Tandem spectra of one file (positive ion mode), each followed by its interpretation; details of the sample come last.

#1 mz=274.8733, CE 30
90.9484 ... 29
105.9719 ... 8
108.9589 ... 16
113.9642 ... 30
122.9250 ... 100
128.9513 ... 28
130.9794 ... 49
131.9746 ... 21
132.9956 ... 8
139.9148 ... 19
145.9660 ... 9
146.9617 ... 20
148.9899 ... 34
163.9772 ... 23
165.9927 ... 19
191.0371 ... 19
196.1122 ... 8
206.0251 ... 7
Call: Reads as inorganic or metal-containing ion. (p = 0.80) The spectrum may be mixed. Observed at 1811 s.

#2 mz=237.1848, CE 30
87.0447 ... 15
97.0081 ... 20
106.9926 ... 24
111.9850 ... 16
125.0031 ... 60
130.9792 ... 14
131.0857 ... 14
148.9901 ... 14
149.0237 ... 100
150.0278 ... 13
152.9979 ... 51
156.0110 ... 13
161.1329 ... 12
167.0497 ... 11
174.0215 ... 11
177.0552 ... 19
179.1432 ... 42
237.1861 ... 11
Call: Tentative composition C15H25O2+. The call may need more than this one scan. Much of the strong signal is not assigned to this ion. The spectrum may be mixed. Observed at 1814 s.

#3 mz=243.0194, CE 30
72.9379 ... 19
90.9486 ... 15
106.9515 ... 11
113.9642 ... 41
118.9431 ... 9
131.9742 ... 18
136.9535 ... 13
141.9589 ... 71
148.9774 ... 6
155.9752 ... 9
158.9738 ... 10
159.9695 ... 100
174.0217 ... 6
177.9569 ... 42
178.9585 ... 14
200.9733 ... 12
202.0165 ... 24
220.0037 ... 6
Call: Reads as inorganic or metal-containing ion. (p = 0.80) The spectrum may be mixed. Observed at 1816 s.

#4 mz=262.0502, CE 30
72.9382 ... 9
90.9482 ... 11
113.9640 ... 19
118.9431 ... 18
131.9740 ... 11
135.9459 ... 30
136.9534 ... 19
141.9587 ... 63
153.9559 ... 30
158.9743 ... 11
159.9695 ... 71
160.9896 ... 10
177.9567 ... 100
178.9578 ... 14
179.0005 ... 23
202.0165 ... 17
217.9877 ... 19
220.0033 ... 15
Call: Reads as inorganic or metal-containing ion. (p = 0.80). Observed at 1816 s.

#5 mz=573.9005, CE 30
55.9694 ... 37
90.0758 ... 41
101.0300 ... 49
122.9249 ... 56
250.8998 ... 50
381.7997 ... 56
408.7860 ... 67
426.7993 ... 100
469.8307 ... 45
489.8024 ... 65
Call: Reads as inorganic or metal-containing ion. (p = 0.65). Observed at 1817 s.

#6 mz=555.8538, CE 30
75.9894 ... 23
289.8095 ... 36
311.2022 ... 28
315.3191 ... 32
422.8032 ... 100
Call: Reads as inorganic or metal-containing ion. A better scan would help confirm this. (p = 0.78). Observed at 1817 s.

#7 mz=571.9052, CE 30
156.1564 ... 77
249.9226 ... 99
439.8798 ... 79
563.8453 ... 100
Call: Reads as inorganic or metal-containing ion. (p = 0.65). Observed at 1818 s.

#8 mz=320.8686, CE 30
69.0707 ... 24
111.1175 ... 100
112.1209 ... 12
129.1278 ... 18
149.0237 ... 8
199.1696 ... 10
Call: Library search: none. No formula scored well. The spectrum may be mixed. Observed at 1819 s.

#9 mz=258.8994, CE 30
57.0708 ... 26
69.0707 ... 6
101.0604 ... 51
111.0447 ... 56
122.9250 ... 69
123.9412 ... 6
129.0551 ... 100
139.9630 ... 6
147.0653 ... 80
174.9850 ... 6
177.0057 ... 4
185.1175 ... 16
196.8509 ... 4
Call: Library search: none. No formula scored well. The spectrum may be mixed. Observed at 1822 s.

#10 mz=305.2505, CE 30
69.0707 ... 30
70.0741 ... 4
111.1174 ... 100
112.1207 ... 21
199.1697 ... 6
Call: Tentative composition C16H34NO4+. What was isolated is the M+1 isotope of that ion. (p = 0.53). Observed at 1825 s.

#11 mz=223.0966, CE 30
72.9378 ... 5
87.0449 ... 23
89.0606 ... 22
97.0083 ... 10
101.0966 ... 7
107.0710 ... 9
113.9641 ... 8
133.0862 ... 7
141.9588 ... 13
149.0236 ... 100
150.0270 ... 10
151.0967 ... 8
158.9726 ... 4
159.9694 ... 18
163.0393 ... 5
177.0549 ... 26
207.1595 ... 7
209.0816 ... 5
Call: [M+H]+ of C12H14O4, probably Diethyl phthalate, CCOC(=O)c1ccccc1C(=O)OCC. Likely class: Benzene and substituted derivatives. (p = 0.84). Observed at 1830 s.
Candidates for C12H14O4 [M+H]+, with the chance of each: Diethyl phthalate, CCOC(=O)c1ccccc1C(=O)OCC (0.84); not listed (0.16)
Annotated peaks: m/z 209.0816 C11H13O4+ (loss of CH2); m/z 177.0549 C10H9O3+ (loss of C2H6O); m/z 163.0393 C9H7O3+ (loss of C3H8O); m/z 149.0236 C8H5O3+ (loss of C4H10O); m/z 107.0710 C4H11O3+ (loss of C8H4O); m/z 89.0606 C4H9O2+ (loss of C8H6O2); m/z 87.0449 C4H7O2+ (loss of C8H8O2)

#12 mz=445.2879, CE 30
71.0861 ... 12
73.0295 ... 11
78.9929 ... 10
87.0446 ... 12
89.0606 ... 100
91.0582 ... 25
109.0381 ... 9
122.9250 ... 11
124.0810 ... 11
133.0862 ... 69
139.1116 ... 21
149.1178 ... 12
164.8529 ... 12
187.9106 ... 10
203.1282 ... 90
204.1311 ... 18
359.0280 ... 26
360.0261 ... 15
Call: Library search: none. No formula scored well. The spectrum may be mixed. Observed at 1833 s.

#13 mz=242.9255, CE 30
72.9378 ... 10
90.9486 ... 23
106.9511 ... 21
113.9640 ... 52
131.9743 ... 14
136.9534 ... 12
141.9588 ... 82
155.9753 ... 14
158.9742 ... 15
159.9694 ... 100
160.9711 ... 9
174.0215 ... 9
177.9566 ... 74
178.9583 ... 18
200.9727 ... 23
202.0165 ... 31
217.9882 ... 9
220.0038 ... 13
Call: Reads as inorganic or metal-containing ion. (p = 0.80) The spectrum may be mixed. Observed at 1836 s.

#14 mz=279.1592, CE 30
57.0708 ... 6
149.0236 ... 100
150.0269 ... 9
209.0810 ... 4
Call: Tentatively Dibutyl phthalate, CCCCOC(=O)c1ccccc1C(=O)OCCCC or a related isomer (C16H22O4, [M+H]+). Likely class: Benzene and substituted derivatives. (p = 0.55). Observed at 1838 s.
Candidates for C16H22O4 [M+H]+, with the chance of each: Dibutyl phthalate, CCCCOC(=O)c1ccccc1C(=O)OCCCC (0.55); Diisobutyl phthalate, CC(C)COC(=O)c1ccccc1C(=O)OCC(C)C (0.11); not listed (0.34)
Annotated peaks: m/z 209.0810 C11H13O4+ (loss of C5H10); m/z 149.0236 C8H5O3+ (loss of C8H18O); m/z 57.0708 C4H9+

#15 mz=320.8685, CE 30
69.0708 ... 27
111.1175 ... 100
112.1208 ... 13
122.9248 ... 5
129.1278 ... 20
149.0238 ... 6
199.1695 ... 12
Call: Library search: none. No formula scored well. The spectrum may be mixed. Observed at 1847 s.

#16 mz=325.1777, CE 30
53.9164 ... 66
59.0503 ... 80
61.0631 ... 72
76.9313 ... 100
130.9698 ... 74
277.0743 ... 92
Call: The ion is C16H30KO4+. This ion alone may not settle the call. Much of the strong signal is not assigned to this ion. Observed at 1847 s.

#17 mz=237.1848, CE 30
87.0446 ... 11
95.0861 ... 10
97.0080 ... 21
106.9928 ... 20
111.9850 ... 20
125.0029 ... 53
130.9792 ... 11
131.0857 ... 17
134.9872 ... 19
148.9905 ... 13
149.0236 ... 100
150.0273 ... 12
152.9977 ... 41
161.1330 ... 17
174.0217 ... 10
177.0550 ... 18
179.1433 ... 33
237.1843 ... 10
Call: Likely formula C15H24O2 ([M+H]+, ion C15H25O2+). Much of the strong signal is not assigned to this ion. The spectrum may be mixed. Observed at 1849 s.

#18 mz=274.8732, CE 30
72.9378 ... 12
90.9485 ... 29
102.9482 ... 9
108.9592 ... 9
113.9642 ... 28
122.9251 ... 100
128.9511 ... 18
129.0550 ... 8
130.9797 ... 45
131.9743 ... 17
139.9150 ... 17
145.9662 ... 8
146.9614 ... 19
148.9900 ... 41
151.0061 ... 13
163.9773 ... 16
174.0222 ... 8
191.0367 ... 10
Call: Reads as inorganic or metal-containing ion. (p = 0.80) The spectrum may be mixed. Observed at 1849 s.

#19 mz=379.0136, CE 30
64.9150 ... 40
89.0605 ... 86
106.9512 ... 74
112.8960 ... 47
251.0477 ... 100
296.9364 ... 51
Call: Reads as inorganic or metal-containing ion. A better scan would help confirm this. (p = 0.78) The spectrum may be mixed. Observed at 1852 s.

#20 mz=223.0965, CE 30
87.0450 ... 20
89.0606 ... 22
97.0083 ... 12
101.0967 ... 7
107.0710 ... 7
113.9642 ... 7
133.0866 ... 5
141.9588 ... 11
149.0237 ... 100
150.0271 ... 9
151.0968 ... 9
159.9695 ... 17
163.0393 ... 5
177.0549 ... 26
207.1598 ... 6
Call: [M+H]+ of C12H14O4, probably Diethyl phthalate, CCOC(=O)c1ccccc1C(=O)OCC. Likely class: Benzene and substituted derivatives. (p = 0.85). Observed at 1852 s.
Candidates for C12H14O4 [M+H]+, with the chance of each: Diethyl phthalate, CCOC(=O)c1ccccc1C(=O)OCC (0.85); not listed (0.15)
Annotated peaks: m/z 177.0549 C10H9O3+ (loss of C2H6O); m/z 163.0393 C9H7O3+ (loss of C3H8O); m/z 149.0237 C8H5O3+ (loss of C4H10O); m/z 107.0710 C4H11O3+ (loss of C8H4O); m/z 89.0606 C4H9O2+ (loss of C8H6O2); m/z 87.0450 C4H7O2+ (loss of C8H8O2)

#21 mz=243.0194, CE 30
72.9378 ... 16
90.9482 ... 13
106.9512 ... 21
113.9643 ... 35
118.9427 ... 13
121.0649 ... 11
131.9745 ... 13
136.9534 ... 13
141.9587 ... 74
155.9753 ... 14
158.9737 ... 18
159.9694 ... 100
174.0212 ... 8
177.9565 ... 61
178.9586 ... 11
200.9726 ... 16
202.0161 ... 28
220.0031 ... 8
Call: Reads as inorganic or metal-containing ion. (p = 0.80) The spectrum may be mixed. Observed at 1857 s.

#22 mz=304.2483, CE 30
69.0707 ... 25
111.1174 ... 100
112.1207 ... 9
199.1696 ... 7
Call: [M+NH4]+ of C16H30O4, probably 2,2,4-Trimethyl-1,3-pentadienol diisobutyrate, CC(C)C(=O)OCC(C)(C)C(OC(=O)C(C)C)C(C)C. Likely class: Carboxylic acids and derivatives. (p = 0.87). Observed at 1859 s.
Candidates for C16H30O4 [M+NH4]+, with the chance of each: 2,2,4-Trimethyl-1,3-pentadienol diisobutyrate, CC(C)C(=O)OCC(C)(C)C(OC(=O)C(C)C)C(C)C (0.87); (3-butanoyloxy-2,2,4-trimethylpentyl) butanoate, CCCC(=O)OCC(C)(C)C(OC(=O)CCC)C(C)C (0.04); not listed (0.09)
Annotated peaks: m/z 199.1696 C12H23O2+ (loss of C4H11NO2); m/z 111.1174 C8H15+ (loss of C8H19NO4); m/z 69.0707 C5H9+

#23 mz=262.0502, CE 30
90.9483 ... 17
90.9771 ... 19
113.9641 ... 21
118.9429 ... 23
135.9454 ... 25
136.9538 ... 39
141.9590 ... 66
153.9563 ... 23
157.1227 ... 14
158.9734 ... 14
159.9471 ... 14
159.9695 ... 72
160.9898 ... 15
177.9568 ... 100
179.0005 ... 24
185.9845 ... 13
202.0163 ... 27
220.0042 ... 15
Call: Reads as inorganic or metal-containing ion. (p = 0.80) The spectrum may be mixed. Observed at 1859 s.

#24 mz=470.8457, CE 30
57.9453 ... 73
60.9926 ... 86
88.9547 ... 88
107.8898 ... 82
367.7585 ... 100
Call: Reads as inorganic or metal-containing ion. (p = 0.65). Observed at 1862 s.

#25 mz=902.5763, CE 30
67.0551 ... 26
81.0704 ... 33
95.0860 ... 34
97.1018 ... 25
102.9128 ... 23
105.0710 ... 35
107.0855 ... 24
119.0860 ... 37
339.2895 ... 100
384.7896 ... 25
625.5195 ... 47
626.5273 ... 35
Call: Tentative composition C47H85NO13P+. (p = 0.71). Observed at 1864 s.
Annotated peaks: m/z 626.5273 C37H73NO4P+; m/z 339.2895 C21H39O3+; m/z 119.0860 C9H11+; m/z 107.0855 C8H11+; m/z 105.0710 C8H9+; m/z 97.1018 C7H13+; m/z 95.0860 C7H11+; m/z 81.0704 C6H9+; m/z 67.0551 C5H7+

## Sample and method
Species named by the depositors: Reticulitermes speratus
MS platform: Q Exactive
Sample metadata: isolate: KF_MT548; tissue: King food; organism: Reticulitermes speratus
